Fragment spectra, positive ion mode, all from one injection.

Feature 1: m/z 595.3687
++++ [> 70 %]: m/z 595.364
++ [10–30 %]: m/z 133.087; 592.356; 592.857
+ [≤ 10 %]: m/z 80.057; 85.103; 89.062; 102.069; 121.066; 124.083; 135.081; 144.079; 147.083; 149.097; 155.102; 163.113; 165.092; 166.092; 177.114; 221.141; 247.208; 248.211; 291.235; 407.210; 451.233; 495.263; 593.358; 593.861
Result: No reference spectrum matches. No confident formula. Fragments with one fitting formula: 89.062 C4H9O2+, 85.103 C6H13+. Retention time: 7.0 min.

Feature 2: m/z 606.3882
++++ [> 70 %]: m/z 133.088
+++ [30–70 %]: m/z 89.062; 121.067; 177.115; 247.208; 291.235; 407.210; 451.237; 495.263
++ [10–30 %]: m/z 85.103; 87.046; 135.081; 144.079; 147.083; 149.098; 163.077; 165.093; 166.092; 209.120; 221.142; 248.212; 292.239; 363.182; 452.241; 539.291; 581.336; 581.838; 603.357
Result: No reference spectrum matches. No confident formula. Fragments with one fitting formula: 89.062 C4H9O2+, 87.046 C4H7O2+. Retention time: 7.0 min.

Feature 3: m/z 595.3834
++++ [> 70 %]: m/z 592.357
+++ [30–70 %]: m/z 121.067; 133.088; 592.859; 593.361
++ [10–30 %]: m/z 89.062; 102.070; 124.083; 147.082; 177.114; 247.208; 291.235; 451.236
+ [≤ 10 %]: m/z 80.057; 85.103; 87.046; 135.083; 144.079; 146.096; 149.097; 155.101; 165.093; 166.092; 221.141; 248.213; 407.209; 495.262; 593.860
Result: Best ion formula, uncertain: C31H56NaO9+. This scan alone may not settle the call. Retention time: 7.0 min.

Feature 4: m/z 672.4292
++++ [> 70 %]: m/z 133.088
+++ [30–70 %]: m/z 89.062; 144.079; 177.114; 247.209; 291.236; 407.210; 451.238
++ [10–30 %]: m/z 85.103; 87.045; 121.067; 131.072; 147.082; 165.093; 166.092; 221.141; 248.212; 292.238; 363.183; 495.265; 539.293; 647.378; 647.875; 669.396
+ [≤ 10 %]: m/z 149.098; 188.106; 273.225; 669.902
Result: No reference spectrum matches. No confident formula. Fragments with one fitting formula: 87.045 C4H7O2+, 85.103 C6H13+. Retention time: 7.0 min.

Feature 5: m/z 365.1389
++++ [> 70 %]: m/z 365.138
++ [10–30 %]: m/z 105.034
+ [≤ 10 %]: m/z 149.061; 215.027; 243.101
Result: Best ion formula, uncertain: C22H21O5+. Retention time: 7.1 min.
Candidates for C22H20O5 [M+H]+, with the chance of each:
  ethyl 1,3-dibenzoyl-2-oxocyclopentane-1-carboxylate, CCOC(=O)C1(C(=O)c2ccccc2)CCC(C(=O)c2ccccc2)C1=O: 0.15
  none of these: 0.85
Fragment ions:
  m/z 105.034 C7H5O+
  m/z 149.061 C9H9O2+
  m/z 243.101 C15H15O3+
  m/z 365.138 precursor

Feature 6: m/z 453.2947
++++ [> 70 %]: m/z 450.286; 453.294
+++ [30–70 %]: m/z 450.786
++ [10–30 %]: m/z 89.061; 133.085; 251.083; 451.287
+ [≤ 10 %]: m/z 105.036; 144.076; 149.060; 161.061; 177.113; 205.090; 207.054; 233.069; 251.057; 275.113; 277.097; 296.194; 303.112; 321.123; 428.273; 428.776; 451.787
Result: Best ion formula, uncertain: C27H42NaO4+. This ion alone may not settle the call. Some main peaks are unassigned, so the spectrum may be mixed. Retention time: 7.3 min.

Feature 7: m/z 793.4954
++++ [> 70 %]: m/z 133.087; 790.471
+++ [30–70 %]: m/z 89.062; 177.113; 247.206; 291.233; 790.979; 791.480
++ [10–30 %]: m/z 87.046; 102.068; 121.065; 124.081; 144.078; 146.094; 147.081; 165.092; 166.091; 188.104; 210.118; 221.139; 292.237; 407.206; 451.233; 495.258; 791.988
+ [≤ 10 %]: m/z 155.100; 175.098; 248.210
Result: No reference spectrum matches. No confident formula. Fragments with one fitting formula: 89.062 C4H9O2+, 87.046 C4H7O2+. Retention time: 6.9 min.

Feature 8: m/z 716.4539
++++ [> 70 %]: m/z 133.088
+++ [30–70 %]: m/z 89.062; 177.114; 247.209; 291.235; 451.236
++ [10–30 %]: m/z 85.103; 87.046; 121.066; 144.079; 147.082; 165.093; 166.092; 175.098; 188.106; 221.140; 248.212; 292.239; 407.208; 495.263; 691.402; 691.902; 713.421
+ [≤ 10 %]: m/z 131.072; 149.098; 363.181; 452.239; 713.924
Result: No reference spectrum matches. No confident formula. Fragments with one fitting formula: 89.062 C4H9O2+. Retention time: 7.0 min.

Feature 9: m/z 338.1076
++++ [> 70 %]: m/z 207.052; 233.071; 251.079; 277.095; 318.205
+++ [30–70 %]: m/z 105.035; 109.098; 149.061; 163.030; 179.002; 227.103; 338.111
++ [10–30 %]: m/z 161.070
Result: Best ion formula, uncertain: C18H18NaO5+. What was isolated is the M+1 isotope of that ion. Retention time: 7.2 min.

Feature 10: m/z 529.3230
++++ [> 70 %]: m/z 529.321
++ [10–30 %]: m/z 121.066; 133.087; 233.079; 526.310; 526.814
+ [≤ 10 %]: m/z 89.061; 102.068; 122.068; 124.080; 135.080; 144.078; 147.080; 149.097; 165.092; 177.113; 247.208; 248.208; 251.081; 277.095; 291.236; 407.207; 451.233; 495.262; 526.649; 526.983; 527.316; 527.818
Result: Best ion formula, uncertain: C26H51NaO7P+. This ion alone may not settle the call. Retention time: 7.1 min.
Fragment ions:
  m/z 121.066 C8H9O+
  m/z 149.097 C10H13O+
  m/z 165.092 C10H13O2+
  m/z 247.208 C17H27O+

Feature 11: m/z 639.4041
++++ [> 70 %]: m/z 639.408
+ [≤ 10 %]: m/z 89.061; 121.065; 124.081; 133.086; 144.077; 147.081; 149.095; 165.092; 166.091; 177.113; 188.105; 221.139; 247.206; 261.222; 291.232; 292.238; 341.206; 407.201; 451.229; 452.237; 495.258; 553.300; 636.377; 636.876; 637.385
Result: Best ion formula, uncertain: C33H60NaO10+. Retention time: 7.1 min.
Fragment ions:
  m/z 89.061 C4H9O2+
  m/z 121.065 C8H9O+
  m/z 133.086 C6H13O3+
  m/z 147.081 C10H11O+
  m/z 165.092 C10H13O2+
  m/z 177.113 C8H17O4+
  m/z 221.139 C10H21O5+
  m/z 407.201 C20H32NaO7+
  m/z 451.229 C22H36NaO8+
  m/z 495.258 C24H40NaO9+
  m/z 553.300 C27H46NaO10+
  m/z 639.408 precursor

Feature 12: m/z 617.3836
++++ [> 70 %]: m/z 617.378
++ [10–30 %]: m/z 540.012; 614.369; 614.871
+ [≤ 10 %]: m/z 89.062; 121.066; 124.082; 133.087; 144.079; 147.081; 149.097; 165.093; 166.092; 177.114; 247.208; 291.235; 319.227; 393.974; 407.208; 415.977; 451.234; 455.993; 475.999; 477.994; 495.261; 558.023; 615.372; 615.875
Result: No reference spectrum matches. No confident formula. Retention time: 7.0 min.

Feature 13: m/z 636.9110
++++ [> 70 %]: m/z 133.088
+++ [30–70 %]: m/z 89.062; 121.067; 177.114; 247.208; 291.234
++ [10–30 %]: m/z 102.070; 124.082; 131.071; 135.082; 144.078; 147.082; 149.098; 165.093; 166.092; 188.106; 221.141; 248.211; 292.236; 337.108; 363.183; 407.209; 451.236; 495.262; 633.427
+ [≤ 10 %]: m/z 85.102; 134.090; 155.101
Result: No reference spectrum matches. No confident formula. Fragments with one fitting formula: 89.062 C4H9O2+, 85.102 C6H13+. Retention time: 7.1 min.

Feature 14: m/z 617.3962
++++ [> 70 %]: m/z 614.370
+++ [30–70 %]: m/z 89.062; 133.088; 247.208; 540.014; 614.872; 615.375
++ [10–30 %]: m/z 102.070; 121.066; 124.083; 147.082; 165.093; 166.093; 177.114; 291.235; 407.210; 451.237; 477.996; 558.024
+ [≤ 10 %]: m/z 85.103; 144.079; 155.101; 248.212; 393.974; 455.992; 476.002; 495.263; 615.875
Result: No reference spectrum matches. No confident formula. Fragments with one fitting formula: 85.103 C6H13+. Retention time: 7.0 min.

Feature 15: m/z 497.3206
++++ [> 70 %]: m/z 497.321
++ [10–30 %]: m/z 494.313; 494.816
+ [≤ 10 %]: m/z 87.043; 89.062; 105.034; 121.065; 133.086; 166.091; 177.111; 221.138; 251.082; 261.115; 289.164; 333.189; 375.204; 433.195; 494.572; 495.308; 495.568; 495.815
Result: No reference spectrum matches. No confident formula. Fragments with one fitting formula: 89.062 C4H9O2+, 87.043 C4H7O2+. Retention time: 7.2 min.

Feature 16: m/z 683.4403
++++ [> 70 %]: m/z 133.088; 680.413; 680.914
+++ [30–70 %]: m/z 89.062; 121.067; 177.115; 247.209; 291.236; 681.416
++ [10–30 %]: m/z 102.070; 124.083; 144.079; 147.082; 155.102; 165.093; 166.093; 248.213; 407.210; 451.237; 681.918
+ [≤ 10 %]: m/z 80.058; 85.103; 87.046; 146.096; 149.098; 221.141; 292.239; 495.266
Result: Best ion formula, uncertain: C35H64NaO11+. This scan alone may not settle the call. Retention time: 7.0 min.

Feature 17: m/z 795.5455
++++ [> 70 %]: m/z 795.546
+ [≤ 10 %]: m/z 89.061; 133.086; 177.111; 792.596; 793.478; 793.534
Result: Ion formula C39H80NaO14+; adduct and structure open. This ion alone may not settle the call. Retention time: 7.2 min.

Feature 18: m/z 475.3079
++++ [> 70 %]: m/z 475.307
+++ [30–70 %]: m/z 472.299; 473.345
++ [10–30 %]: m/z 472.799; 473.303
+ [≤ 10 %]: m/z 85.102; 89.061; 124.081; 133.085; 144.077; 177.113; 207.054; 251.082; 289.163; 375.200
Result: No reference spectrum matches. No confident formula. Fragments with one fitting formula: 89.061 C4H9O2+, 85.102 C6H13+. Retention time: 7.2 min.

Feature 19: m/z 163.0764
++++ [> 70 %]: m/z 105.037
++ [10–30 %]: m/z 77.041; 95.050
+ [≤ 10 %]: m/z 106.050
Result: Ion formula C10H11O2+; adduct and structure open. This scan alone may not settle the call. Some main peaks are unassigned, so the spectrum may be mixed. Retention time: 7.1 min.

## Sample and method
Sample origin: Homo sapiens
MS platform: maXis
Preparation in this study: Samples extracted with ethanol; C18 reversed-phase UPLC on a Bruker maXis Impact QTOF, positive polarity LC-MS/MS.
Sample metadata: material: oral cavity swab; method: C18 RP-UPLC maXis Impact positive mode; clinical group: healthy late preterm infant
